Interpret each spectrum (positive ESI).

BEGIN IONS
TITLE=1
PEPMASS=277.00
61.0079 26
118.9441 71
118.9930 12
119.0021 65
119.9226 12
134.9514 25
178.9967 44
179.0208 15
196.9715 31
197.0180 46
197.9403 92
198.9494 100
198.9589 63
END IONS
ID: Reads as inorganic or metal-containing ion. This scan alone may not settle the call. Eluted at 1.5 min.

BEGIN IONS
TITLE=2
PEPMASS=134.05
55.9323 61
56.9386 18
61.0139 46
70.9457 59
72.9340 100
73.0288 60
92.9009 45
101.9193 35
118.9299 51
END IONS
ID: Reads as inorganic or metal-containing ion. This scan alone may not settle the call. Eluted at 1.4 min.

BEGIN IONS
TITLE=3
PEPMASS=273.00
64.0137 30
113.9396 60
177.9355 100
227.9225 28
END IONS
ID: Reads as inorganic or metal-containing ion. This scan alone may not settle the call. Eluted at 1.5 min.

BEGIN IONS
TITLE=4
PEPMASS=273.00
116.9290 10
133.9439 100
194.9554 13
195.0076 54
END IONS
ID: Reads as inorganic or metal-containing ion. This scan alone may not settle the call. Eluted at 1.4 min.

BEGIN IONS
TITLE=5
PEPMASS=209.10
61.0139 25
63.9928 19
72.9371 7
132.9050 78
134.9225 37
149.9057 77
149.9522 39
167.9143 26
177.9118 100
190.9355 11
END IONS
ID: Reads as inorganic or metal-containing ion. Eluted at 1.5 min.

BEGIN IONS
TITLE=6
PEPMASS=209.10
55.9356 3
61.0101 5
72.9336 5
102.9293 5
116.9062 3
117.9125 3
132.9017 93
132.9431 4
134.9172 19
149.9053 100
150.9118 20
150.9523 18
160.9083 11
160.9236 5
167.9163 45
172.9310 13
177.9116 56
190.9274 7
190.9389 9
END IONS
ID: Reads as inorganic or metal-containing ion. The spectrum may be mixed. Eluted at 1.4 min.

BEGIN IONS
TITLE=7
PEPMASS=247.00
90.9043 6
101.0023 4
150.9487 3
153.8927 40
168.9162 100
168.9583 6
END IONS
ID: Reads as inorganic or metal-containing ion. Eluted at 1.4 min.

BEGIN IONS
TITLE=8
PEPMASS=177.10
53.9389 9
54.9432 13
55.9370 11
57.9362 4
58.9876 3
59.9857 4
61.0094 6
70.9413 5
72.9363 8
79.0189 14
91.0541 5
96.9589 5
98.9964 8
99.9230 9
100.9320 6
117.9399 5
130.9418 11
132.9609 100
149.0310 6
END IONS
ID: Reads as inorganic or metal-containing ion. This scan alone may not settle the call. Eluted at 1.4 min.

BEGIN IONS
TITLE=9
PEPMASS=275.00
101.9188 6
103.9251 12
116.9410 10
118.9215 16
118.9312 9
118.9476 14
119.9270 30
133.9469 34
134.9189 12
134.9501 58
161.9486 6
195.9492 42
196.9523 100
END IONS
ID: Reads as inorganic or metal-containing ion. Eluted at 1.4 min.

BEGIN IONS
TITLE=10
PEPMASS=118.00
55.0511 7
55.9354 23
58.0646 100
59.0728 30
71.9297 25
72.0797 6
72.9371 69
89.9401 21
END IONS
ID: Reads as inorganic or metal-containing ion. Eluted at 1.5 min.

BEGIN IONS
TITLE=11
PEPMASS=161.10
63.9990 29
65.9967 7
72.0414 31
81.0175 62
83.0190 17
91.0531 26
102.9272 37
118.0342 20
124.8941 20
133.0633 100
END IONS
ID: Reads as inorganic or metal-containing ion. This scan alone may not settle the call. Eluted at 1.4 min.

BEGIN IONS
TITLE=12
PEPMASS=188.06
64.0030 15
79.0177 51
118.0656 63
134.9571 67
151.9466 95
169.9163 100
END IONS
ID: Reads as inorganic or metal-containing ion. This scan alone may not settle the call. Eluted at 1.4 min.

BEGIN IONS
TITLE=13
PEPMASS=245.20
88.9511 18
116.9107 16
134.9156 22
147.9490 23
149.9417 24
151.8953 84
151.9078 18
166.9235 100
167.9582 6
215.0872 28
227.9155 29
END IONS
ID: Reads as inorganic or metal-containing ion. This scan alone may not settle the call. Eluted at 1.4 min.

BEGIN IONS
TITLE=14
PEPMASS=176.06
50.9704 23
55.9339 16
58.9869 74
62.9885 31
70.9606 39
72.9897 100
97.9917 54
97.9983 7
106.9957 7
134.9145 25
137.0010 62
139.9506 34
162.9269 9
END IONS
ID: Reads as inorganic or metal-containing ion. This scan alone may not settle the call. Eluted at 1.4 min.

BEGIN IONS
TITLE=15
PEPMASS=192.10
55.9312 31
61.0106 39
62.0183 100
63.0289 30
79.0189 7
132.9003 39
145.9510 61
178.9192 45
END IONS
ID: Reads as inorganic or metal-containing ion. This scan alone may not settle the call. Eluted at 1.4 min.

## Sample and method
Acquired on: ABI Sciex 5600 TripleTOF
Preparation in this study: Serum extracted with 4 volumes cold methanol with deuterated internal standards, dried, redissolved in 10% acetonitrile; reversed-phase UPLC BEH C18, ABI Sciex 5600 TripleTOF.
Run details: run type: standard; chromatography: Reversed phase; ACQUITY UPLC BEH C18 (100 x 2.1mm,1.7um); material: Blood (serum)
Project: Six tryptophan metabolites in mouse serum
